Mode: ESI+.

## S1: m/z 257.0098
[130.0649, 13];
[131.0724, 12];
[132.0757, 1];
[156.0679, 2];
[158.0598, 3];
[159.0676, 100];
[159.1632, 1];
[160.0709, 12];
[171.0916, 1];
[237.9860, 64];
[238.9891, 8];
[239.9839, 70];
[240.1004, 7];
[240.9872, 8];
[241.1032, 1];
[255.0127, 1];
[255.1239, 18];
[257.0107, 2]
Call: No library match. No confident formula. Neutral losses: NH3 to 239.9839. RT 4.2 min.

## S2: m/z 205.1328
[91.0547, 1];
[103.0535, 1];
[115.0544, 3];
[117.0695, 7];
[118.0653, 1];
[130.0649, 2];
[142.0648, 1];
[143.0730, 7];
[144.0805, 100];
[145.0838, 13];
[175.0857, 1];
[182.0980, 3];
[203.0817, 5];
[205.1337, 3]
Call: Ion C12H17N2O+, likely [M+H]+ of C12H16N2O; structure open. Likely class: Indoles and derivatives. RT 4.2 min.
Annotated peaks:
- m/z 117.0695 C9H9+ (C3H8N2O lost)
- m/z 144.0805 C10H10N+ (C2H7NO lost)
- m/z 205.1337 precursor
Chance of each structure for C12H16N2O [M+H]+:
- Dimethyltryptamine-N-oxide, C[N+](C)([O-])CCc1c[nH]c2ccccc12, p=29%
- something else, p=71%

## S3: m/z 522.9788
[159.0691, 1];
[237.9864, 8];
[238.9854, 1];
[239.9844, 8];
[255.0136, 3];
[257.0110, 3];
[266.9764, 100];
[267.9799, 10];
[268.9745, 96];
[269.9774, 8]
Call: Reads as inorganic or metal-containing ion. RT 4.2 min.

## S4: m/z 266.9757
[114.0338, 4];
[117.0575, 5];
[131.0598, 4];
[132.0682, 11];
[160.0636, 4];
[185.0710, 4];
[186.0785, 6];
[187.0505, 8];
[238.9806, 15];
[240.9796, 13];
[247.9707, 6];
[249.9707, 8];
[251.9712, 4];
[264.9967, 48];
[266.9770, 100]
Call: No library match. No confident formula. Neutral losses: CO to 238.9806. RT 4.3 min.

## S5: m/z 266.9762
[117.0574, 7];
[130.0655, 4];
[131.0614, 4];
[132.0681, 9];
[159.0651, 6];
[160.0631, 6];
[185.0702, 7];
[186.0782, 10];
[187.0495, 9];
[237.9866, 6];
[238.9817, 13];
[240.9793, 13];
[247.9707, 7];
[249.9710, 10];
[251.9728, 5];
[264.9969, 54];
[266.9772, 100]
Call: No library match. No confident formula. Neutral losses: CO to 238.9817. RT 4.3 min.

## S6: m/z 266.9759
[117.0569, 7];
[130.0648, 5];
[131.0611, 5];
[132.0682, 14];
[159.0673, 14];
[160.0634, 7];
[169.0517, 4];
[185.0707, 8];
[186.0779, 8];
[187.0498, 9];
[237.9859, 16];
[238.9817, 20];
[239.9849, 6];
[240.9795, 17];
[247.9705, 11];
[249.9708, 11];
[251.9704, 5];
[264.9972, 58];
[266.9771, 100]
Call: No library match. No confident formula. Neutral losses: CO to 238.9817. RT 4.3 min.

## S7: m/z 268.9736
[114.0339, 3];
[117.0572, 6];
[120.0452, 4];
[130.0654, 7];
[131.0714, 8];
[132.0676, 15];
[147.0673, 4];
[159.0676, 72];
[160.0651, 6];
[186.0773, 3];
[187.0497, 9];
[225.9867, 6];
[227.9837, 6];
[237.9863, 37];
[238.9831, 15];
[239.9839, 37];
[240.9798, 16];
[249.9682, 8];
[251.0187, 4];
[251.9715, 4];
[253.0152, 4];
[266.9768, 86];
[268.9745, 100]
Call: Probably not a sample metabolite as such: calcium adduct ion, CaC4H9N2O7S+. RT 4.4 min.

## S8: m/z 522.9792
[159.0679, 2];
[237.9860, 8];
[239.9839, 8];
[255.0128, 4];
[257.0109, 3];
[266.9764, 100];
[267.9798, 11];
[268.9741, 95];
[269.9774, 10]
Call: Reads as inorganic or metal-containing ion. RT 4.4 min.

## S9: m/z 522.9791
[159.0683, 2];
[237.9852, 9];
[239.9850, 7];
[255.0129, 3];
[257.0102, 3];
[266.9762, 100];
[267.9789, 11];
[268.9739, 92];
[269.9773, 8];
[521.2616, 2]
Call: Reads as inorganic or metal-containing ion. RT 4.4 min.

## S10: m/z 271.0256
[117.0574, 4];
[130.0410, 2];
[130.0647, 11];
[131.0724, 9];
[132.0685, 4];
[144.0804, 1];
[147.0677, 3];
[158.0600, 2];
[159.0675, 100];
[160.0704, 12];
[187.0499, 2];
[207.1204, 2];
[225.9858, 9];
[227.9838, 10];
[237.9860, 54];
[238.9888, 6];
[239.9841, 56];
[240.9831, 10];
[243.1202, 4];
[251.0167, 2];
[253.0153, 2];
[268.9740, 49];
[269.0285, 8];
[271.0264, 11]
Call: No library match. No confident formula. Neutral losses: CH5N to 239.9841. RT 4.5 min.

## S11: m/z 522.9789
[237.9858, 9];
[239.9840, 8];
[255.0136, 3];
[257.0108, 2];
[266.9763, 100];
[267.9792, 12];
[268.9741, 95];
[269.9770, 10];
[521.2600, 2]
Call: Reads as inorganic or metal-containing ion. RT 4.5 min.

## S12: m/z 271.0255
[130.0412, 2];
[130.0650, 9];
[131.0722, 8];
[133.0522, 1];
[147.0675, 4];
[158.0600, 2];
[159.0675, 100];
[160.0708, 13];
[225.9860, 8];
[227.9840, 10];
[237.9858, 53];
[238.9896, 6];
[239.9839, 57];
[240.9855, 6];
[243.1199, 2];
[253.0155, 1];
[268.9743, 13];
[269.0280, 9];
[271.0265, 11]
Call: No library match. No confident formula. Neutral losses: CH5N to 239.9839. RT 4.5 min.

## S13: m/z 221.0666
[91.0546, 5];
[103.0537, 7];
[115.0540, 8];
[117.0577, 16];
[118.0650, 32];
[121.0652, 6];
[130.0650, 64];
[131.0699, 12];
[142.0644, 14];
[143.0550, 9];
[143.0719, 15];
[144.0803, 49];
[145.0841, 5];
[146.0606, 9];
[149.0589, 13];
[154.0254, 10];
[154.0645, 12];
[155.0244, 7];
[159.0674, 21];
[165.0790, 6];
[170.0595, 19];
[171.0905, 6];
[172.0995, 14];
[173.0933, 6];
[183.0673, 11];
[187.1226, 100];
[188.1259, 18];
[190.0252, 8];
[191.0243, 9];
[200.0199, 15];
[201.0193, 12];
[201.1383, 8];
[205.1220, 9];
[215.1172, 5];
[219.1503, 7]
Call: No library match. No confident formula. By mass alone: 144.0803 C10H10N+, 142.0644 C10H8N+, 130.0650 C9H8N+, 118.0650 C8H8N+, 115.0540 C9H7+, 103.0537 C8H7+. Possible markers: 130.0650 (indole methylene). RT 4.5 min.

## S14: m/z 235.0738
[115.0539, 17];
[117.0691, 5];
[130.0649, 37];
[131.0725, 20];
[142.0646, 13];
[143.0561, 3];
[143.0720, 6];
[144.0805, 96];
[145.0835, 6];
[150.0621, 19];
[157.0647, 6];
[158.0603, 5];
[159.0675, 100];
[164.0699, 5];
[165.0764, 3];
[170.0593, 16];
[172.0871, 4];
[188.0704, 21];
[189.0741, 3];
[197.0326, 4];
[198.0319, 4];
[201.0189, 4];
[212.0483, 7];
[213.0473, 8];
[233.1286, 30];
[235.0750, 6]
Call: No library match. Candidate ion formulas, none certain: C11H12ClN4+ (score 0.51, explains 64%). If right, neutral C11H11ClN4, [M+H]+. Under C11H12ClN4+: assigned ions: 144.0805 C10H10N+, 142.0646 C10H8N+, 130.0649 C9H8N+, 117.0691 C9H9+, 115.0539 C9H7+. RT 4.5 min.

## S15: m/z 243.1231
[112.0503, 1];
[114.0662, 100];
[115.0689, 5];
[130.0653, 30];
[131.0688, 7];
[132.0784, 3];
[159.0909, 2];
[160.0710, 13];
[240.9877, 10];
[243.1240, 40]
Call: Best ion formula, uncertain: C13H15N4O+. RT 4.5 min.
Annotated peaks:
- m/z 114.0662 C4H8N3O+ (C9H7N lost)
- m/z 130.0653 C9H8N+ (C4H7N3O lost)
- m/z 243.1240 precursor

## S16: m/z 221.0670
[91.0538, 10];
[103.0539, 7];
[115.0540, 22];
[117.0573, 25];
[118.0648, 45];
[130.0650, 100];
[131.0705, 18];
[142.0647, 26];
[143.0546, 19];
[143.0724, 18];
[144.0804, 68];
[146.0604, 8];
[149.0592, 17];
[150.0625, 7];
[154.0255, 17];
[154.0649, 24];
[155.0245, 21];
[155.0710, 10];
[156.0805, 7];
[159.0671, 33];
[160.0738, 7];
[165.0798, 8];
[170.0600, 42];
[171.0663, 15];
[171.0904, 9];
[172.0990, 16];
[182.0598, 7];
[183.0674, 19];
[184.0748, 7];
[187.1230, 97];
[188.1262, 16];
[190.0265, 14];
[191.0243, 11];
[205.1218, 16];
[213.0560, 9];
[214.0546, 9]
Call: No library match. No confident formula. By mass alone: 156.0805 C11H10N+, 144.0804 C10H10N+, 142.0647 C10H8N+, 130.0650 C9H8N+, 118.0648 C8H8N+, 115.0540 C9H7+, 103.0539 C8H7+, 91.0538 C7H7+. Possible markers: 130.0650 (indole methylene). RT 4.6 min.

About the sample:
Organism: Smenospongia (sponge)
Extract: dichloromethane-methanol (1:1)
Material: frozen sponge tissue
Method: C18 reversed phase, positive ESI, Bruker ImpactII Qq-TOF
Setting: Florida Keys
Dataset: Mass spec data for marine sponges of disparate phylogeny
